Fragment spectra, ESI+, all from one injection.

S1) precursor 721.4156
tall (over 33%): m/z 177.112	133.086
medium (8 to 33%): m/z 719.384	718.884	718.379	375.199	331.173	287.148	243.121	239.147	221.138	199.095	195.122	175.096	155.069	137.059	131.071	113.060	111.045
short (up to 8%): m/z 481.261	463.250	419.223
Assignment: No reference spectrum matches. Candidate ion formulas, none certain: C39H61O12+ (85% of fragment height). Elutes at 5.1 min.

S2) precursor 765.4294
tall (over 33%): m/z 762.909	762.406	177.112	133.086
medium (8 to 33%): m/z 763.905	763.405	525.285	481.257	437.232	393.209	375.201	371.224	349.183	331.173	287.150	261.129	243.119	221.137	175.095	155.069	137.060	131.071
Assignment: Ion formula probably C37H65O16+. A better scan would help confirm this. Elutes at 5.1 min.
Candidates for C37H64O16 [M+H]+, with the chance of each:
O=C(O)CCCCC(=O)OCCOCCOCCOCCOCCOCCOCCOCCOCCOCCOCCOCCOCc1ccccc1 10%
something else 90%
Fragment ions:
525.285 = C24H45O12+
375.201 = C18H31O8+
287.150 = C14H23O6+
261.129 = C19H17O+
243.119 = C19H15+
221.137 = C10H21O5+
177.112 = C8H17O4+
175.095 = C8H15O4+
155.069 = C8H11O3+
137.060 = C8H9O2+
133.086 = C6H13O3+
131.071 = C6H11O3+

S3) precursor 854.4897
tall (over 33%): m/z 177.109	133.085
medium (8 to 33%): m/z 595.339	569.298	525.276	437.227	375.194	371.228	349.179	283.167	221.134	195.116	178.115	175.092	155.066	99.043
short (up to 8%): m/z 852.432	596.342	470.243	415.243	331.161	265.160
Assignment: Ion formula probably C44H72NO15+. Elutes at 5.6 min.
Candidates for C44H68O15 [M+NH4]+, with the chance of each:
COC1C(O)CC(OC2C(O)CC(OC3C(O)CC(OC4CCC5(C)C(CCC6C5CC(OC(C)=O)C5(C)C(C7=CC(=O)OC7)CCC65O)C4)OC3C)OC2C)OC1C 5%
CC(=O)OC1CC(OC2C(O)CC(OC3C(O)CC(OC4CCC5(C)C6CC(O)C7(C)C(C8=CC(=O)OC8)CCC7(O)C6CCC5(C)C4)OC3C)OC2C)OC(C)C1O 4%
CCC(=O)OC12CCC(C3=CC(=O)OC3)C1(C)C(O)CC1C2CCC2CC(OC3CC(OC4CC(O)C(O)C(C)O4)C(OC4CC(O)C(O)C(C)O4)C(C)O3)CCC21C 3%
something else 88%
Fragment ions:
596.342 = C31H50NO10+
595.339 = C28H51O13+
569.298 = C29H45O11+
470.243 = C23H36NO9+
375.194 = C25H27O3+
371.228 = C16H35O9+
349.179 = C23H25O3+
331.161 = C12H27O10+
283.167 = C19H23O2+
265.160 = C19H21O+
221.134 = C17H17+
195.116 = C15H15+
133.085 = C6H13O3+
99.043 = C5H7O2+

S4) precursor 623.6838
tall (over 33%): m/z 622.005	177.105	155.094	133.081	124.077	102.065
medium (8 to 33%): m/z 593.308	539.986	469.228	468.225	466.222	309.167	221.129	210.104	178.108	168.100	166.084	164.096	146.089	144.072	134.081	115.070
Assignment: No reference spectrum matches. Formula: undetermined. By mass alone: 134.081 C5H12NO3+, 102.065 C3H8N3O+. Elutes at 5.8 min.

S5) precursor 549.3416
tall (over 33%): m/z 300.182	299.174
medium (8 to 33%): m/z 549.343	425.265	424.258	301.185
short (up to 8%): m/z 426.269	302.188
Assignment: Ion C32H45N4O4+, likely [M+H]+ of C32H44N4O4; structure open. Likely class: Tetrapyrroles and derivatives. A better scan would help confirm this. Elutes at 6.1 min.
Fragment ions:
549.343 = C32H45N4O4+ precursor
425.265 = C27H37O4+
424.258 = C25H34N3O3+

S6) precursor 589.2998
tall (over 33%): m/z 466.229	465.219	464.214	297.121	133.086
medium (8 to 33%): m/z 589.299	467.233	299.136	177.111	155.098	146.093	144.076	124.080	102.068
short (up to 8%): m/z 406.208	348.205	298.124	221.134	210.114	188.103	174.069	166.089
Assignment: Ion C33H41N4O6+, likely [M+H]+ of C33H40N4O6; structure open. Likely class: Tetrapyrroles and derivatives. A better scan would help confirm this. Elutes at 6.1 min.
Candidates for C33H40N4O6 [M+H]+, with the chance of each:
CCC1=C(C)C(C=c2[nH]c(=Cc3[nH]c(CC4NC(=O)C(C)=C4CC)c(C)c3CCC(=O)O)c(CCC(=O)O)c2C)=NC1=O 38%
something else 62%
Fragment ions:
589.299 = C33H41N4O6+ precursor
466.229 = C26H32N3O5+
464.214 = C26H30N3O5+
348.205 = C22H26N3O+
221.134 = C17H17+
210.114 = C11H16NO3+
188.103 = C7H14N3O3+
146.093 = C5H12N3O2+
144.076 = C5H10N3O2+

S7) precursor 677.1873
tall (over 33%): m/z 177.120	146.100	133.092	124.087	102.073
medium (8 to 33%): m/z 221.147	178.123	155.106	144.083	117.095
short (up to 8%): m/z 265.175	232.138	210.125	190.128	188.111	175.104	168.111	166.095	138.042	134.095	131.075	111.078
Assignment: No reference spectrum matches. Candidate ion formulas, none certain: C31H32F3N4O8S+ (100% of fragment height). Elutes at 6.3 min.

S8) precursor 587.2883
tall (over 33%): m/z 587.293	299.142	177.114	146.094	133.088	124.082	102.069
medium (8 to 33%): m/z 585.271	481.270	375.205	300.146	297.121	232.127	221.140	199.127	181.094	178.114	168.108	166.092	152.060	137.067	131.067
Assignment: Ion formula probably C33H39N4O6+. A better scan would help confirm this. Elutes at 6.9 min.
Candidates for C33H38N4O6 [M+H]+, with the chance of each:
CC=C1C(=Cc2[nH]c(C=c3[nH]c(=CC4=NC(=O)C(CC)=C4C)c(C)c3CCC(=O)O)c(CCC(=O)O)c2C)N=C(O)C1C 9%
CCC1=C(C)C(C=c2[nH]c(=Cc3[nH]c(C=C4NC(=O)C(C)=C4CC)c(C)c3CCC(=O)O)c(CCC(=O)O)c2C)=NC1=O 7%
something else 84%
Fragment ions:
587.293 = C33H39N4O6+ precursor
232.127 = C9H18N3O4+
181.094 = C4H13N4O4+

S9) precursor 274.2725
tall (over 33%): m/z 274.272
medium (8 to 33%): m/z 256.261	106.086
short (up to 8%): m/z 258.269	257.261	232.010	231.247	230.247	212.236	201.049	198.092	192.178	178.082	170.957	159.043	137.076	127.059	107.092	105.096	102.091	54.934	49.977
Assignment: Ion formula probably C16H36NO2+. Elutes at 7.0 min.
Candidates, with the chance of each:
Palmitic acid, CCCCCCCCCCCCCCCC(=O)O as [M+NH4]+ 11%
Lauryldiethanolamine, CCCCCCCCCCCCN(CCO)CCO as [M+H]+ 4%
something else 85%
Fragment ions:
274.272 = C16H36NO2+ precursor
256.261 = C16H34NO+ loss of H2O
230.247 = C14H32NO+ loss of C2H4O
212.236 = C14H30N+ loss of C2H6O2
106.086 = C4H12NO2+
102.091 = C5H12NO+

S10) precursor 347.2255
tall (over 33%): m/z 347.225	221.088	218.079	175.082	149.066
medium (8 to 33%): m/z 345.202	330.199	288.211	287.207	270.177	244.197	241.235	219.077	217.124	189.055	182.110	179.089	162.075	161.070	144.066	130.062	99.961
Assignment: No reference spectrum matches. Formula: undetermined. Losses from the precursor: NH3 to 330.199, C2H4O2 to 287.207. Elutes at 7.1 min.

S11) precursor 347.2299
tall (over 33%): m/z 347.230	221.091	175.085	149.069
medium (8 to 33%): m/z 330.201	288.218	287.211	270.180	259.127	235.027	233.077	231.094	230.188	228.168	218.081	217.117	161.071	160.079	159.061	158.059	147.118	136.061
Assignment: Ion formula probably C20H31N2O3+. A better scan would help confirm this. Elutes at 7.1 min.
Fragment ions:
347.230 = C20H31N2O3+ precursor
287.211 = C18H27N2O+ loss of C2H4O2
221.091 = C11H13N2O3+
218.081 = C12H12NO3+
175.085 = C10H11N2O+
161.071 = C9H9N2O+
158.059 = C10H8NO+
149.069 = C8H9N2O+
147.118 = C11H15+

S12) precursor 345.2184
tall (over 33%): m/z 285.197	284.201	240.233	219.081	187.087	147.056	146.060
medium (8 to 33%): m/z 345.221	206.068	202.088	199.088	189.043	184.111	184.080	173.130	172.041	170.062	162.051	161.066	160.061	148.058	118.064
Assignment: Ion formula probably C20H29N2O3+. A better scan would help confirm this. Elutes at 7.3 min.
Fragment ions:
345.221 = C20H29N2O3+ precursor
285.197 = C18H25N2O+ loss of C2H4O2
284.201 = C19H26NO+ loss of CH3NO2
202.088 = C12H12NO2+
199.088 = C12H11N2O+
187.087 = C11H11N2O+
184.111 = C13H14N+
173.130 = C8H17N2O2+
172.041 = C10H6NO2+
147.056 = C8H7N2O+
146.060 = C9H8NO+
118.064 = C8H8N+

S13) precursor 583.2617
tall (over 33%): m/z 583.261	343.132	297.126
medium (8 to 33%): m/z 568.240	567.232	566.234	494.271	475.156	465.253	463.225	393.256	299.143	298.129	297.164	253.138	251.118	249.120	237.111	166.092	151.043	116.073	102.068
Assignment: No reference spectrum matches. Formula: undetermined. Losses from the precursor: NH3 to 566.234. Elutes at 7.4 min.

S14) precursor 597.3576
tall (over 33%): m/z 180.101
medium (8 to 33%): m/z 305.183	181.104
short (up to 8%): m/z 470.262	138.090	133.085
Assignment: [M+H]+ of C33H48N4O6; best candidate, uncertain: Stercobilinogen, CCC1C(=O)NC(Cc2[nH]c(Cc3[nH]c(CC4NC(=O)C(C)C4CC)c(C)c3CCC(=O)O)c(CCC(=O)O)c2C)C1C. Likely class: Tetrapyrroles and derivatives. Elutes at 7.5 min.
Candidates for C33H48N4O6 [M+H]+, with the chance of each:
Stercobilinogen, CCC1C(=O)NC(Cc2[nH]c(Cc3[nH]c(CC4NC(=O)C(C)C4CC)c(C)c3CCC(=O)O)c(CCC(=O)O)c2C)C1C 70%
something else 30%

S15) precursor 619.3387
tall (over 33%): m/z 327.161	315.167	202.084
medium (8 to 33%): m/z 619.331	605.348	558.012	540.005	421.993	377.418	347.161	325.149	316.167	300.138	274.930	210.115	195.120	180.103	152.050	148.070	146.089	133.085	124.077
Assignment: [M+Na]+ of C33H48N4O6; best candidate, uncertain: Stercobilinogen, CCC1C(=O)NC(Cc2[nH]c(Cc3[nH]c(CC4NC(=O)C(C)C4CC)c(C)c3CCC(=O)O)c(CCC(=O)O)c2C)C1C. A better scan would help confirm this. Elutes at 7.5 min.
Candidates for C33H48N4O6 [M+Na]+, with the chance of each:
Stercobilinogen, CCC1C(=O)NC(Cc2[nH]c(Cc3[nH]c(CC4NC(=O)C(C)C4CC)c(C)c3CCC(=O)O)c(CCC(=O)O)c2C)C1C 61%
something else 39%
Fragment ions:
195.120 = C7H16N4NaO+
180.103 = C10H14NO2+
152.050 = C11H6N+
148.070 = C4H10N3O3+
124.077 = C7H10NO+

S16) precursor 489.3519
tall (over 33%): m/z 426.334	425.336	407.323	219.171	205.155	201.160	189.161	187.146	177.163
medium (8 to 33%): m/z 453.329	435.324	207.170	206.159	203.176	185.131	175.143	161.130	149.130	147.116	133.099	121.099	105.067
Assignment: The ion is C30H49O5+. A better scan would help confirm this. Some main peaks are unassigned, so the spectrum may be mixed. Elutes at 7.5 min.

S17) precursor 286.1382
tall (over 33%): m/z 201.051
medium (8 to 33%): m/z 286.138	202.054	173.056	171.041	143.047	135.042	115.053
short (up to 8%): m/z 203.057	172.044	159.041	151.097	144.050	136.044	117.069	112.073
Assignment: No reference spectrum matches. Candidate ion formulas, none certain: C12H20N3O5+ (76% of fragment height). Elutes at 7.6 min.

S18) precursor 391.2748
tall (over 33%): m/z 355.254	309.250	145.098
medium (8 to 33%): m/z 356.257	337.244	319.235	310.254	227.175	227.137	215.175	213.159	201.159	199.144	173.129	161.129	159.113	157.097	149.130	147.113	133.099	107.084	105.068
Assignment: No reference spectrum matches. Formula: undetermined. Losses from the precursor: 2 H2O to 355.254, 3 H2O to 337.244. Elutes at 7.9 min.

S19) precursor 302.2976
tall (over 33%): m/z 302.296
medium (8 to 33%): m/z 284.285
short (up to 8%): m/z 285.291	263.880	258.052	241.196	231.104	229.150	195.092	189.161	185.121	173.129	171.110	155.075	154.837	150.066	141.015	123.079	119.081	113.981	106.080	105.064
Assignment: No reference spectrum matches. Formula: undetermined. Losses from the precursor: H2O to 284.285. Elutes at 8.0 min.

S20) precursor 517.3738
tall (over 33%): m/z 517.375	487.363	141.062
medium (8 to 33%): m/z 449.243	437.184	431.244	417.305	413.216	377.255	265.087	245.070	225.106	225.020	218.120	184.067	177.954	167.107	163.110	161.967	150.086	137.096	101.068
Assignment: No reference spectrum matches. Formula: undetermined. Losses from the precursor: CH2O to 487.363. Elutes at 8.2 min.

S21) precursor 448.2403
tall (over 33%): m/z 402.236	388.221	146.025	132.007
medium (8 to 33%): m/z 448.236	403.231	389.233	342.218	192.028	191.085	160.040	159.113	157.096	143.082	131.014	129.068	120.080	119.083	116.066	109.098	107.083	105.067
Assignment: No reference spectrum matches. Candidate ion formulas, none certain: C23H34N3O6+ (91% of fragment height). Losses from the precursor: CH2O2 to 402.236, C2H4O2 to 388.221. Elutes at 8.3 min.

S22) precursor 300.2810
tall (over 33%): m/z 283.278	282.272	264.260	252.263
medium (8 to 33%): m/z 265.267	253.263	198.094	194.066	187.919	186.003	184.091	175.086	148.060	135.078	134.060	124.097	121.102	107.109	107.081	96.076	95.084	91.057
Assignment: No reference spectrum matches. Formula: undetermined. Losses from the precursor: H2O to 282.272, 2 H2O to 264.260. Elutes at 8.4 min.

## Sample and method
Species: Homo sapiens
Instrument: maXis
Study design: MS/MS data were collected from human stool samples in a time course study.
Sample metadata: method: maXis instrument, MS/MS; material: stool
Study: Human Stool Study from Human Stool
MassIVE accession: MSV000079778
